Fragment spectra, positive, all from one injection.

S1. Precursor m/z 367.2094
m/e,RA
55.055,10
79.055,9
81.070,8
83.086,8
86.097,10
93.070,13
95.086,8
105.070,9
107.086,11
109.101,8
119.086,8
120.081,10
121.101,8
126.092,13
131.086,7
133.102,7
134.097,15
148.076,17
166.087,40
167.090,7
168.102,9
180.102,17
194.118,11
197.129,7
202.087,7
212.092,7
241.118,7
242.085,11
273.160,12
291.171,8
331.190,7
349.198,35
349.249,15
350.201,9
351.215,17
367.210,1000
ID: Neutral losses: H2O to 349.198, 2 H2O to 331.190. Low-mass fragments fit 134.097 C9H12N+, 126.092 C7H12NO+, 120.081 C8H10N+, 107.086 C8H11+, 93.070 C7H9+. Formula: undetermined. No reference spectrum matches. Observed at 201 s.

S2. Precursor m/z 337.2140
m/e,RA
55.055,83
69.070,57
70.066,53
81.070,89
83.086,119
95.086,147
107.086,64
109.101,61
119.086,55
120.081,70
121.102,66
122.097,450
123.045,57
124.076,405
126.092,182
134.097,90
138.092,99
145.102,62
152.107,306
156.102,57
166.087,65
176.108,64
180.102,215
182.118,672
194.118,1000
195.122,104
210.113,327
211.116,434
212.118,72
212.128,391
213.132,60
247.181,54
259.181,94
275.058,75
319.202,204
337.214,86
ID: Tentative composition C21H30NaO2+. Another ion of the same compound would help confirm this. Much of the strong signal is not assigned to this ion. Observed at 203 s.

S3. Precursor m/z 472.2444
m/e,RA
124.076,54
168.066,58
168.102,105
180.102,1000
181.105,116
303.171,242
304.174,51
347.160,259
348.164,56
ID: C25H34N3O6+; most likely C25H33N3O6 as [M+H]+. No structure assigned. This scan alone may not settle the call. Observed at 204 s.

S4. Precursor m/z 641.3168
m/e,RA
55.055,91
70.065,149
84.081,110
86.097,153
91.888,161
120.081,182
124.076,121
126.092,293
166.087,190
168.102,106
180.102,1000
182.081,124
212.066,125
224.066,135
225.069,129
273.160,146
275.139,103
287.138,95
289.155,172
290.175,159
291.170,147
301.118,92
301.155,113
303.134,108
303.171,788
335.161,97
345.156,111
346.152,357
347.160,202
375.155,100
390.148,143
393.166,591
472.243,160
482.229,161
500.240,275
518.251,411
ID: Low-mass fragments fit 166.087 C9H12NO2+, 126.092 C7H12NO+, 120.081 C8H10N+, 86.097 C5H12N+, 70.065 C4H8N+. Formula: undetermined. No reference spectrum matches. Observed at 205 s.

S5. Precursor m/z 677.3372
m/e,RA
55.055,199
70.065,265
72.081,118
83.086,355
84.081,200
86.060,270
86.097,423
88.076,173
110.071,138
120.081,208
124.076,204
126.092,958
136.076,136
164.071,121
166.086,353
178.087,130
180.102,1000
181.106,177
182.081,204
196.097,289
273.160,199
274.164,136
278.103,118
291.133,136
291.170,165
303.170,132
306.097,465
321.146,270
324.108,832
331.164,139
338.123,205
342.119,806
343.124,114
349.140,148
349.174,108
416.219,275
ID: Low-mass fragments fit 126.092 C7H12NO+, 86.097 C5H12N+, 86.060 C4H8NO+, 83.086 C6H11+, 70.065 C4H8N+. Formula: undetermined. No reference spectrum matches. Observed at 208 s.

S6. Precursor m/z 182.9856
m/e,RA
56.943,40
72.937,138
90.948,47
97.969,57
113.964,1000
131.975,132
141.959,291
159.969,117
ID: Reads as inorganic or metal-containing ion. Observed at 208 s.

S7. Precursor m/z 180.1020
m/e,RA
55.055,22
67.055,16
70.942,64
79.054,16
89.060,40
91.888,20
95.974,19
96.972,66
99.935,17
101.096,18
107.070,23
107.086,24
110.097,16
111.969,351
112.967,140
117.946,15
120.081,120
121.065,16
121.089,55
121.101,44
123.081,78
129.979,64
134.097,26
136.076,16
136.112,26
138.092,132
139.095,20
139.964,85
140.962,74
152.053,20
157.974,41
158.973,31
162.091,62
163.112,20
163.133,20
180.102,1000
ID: Neutral losses: H2O to 162.091, C2H2O to 138.092, C2H4O2 to 120.081. Fragment formulas: 138.092 C8H12NO+, 120.081 C8H10N+. Ion formula C10H14NO2+; adduct and structure open. Observed at 209 s.

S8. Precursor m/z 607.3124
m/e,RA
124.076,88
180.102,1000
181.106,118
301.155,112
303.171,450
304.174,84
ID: Fragments: 303.171 C17H23N2O3+, 301.155 C17H21N2O3+, 180.102 C10H14NO2+, 124.076 C7H10NO+. Tentative composition C33H43N4O7+. Observed at 209 s.

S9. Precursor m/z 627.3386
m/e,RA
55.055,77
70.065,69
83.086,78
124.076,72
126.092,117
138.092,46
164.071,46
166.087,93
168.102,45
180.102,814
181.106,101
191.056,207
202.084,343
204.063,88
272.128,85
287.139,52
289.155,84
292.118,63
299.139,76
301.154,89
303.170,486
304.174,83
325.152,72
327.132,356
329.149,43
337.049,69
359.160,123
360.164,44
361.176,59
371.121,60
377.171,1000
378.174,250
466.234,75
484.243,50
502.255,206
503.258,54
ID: C33H47N4O8+; most likely C33H46N4O8 as [M+H]+. No structure assigned. Class: Tetrapyrroles and derivatives. This scan alone may not settle the call. Observed at 214 s.

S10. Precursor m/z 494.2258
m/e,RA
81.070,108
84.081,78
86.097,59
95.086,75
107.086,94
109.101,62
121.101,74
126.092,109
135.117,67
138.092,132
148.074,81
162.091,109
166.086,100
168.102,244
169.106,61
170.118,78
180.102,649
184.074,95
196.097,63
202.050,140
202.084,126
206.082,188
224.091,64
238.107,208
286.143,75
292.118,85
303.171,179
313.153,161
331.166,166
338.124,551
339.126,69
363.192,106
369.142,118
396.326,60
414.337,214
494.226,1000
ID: C25H33N3NaO6+; most likely C25H33N3O6 as [M+Na]+. No structure assigned. Another ion of the same compound would help confirm this. Observed at 215 s.

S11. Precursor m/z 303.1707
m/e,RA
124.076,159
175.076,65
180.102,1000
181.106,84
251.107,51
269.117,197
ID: Main product ions: 180.102 C10H14NO2+, 175.076 C11H11O2+, 124.076 C7H10NO+. Tentative composition C17H23N2O3+. Observed at 222 s.

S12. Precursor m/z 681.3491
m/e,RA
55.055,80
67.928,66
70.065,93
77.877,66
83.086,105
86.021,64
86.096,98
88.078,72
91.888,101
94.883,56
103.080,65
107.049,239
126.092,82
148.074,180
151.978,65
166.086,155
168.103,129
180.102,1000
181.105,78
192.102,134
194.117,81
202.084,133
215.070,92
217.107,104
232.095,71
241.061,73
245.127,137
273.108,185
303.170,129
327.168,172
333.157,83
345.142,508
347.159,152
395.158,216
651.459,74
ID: Low-mass fragments fit 168.103 C9H14NO2+, 107.049 C7H7O+, 86.096 C5H12N+, 83.086 C6H11+, 70.065 C4H8N+. Formula: undetermined. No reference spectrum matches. Observed at 227 s.

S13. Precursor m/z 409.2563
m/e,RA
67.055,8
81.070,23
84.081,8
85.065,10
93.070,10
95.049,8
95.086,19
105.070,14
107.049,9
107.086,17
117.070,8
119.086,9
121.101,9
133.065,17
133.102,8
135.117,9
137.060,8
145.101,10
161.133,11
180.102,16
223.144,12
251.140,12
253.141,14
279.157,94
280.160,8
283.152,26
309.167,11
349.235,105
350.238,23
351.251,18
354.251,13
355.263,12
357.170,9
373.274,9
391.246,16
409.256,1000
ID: Neutral losses: H2O to 391.246, C2H4O2 to 349.235. Tentative composition C21H38NaO6+. Observed at 228 s.

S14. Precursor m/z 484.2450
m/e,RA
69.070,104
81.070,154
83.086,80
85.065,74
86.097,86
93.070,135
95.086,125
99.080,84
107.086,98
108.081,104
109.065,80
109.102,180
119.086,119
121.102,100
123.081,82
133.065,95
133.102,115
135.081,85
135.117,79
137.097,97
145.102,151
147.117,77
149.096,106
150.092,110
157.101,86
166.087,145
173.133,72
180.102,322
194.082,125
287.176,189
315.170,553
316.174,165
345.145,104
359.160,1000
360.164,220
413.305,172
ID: C26H34N3O6+; most likely C26H33N3O6 as [M+H]+. No structure assigned. This scan alone may not settle the call. Observed at 230 s.

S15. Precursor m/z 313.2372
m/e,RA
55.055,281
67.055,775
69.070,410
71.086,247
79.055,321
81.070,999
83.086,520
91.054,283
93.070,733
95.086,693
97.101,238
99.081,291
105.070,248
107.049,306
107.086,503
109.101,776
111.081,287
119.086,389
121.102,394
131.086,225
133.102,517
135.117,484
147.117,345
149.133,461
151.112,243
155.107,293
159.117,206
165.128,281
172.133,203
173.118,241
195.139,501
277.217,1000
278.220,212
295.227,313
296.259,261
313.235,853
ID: Neutral losses: H2O to 295.227, 2 H2O to 277.217. Low-mass fragments fit 109.101 C8H13+, 95.086 C7H11+, 93.070 C7H9+, 81.070 C6H9+, 67.055 C5H7+. Formula: undetermined. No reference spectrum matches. Observed at 232 s.

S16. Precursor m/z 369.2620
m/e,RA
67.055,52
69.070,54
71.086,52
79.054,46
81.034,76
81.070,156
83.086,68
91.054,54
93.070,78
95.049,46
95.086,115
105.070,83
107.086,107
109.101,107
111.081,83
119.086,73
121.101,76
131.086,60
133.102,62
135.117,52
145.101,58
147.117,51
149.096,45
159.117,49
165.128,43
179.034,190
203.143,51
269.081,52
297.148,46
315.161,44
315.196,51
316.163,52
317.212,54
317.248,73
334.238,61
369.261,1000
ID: Low-mass fragments fit 111.081 C7H11O+, 109.101 C8H13+, 107.086 C8H11+, 95.086 C7H11+, 81.070 C6H9+. Formula: undetermined. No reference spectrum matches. Observed at 232 s.

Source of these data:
Sample origin: Homo sapiens
Instrument: Q Exactive
Extract: methanol-water (1:1)
Material: feces
Method: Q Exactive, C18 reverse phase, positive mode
Material form: lyophilized
Treatment: omnivore diet
Project: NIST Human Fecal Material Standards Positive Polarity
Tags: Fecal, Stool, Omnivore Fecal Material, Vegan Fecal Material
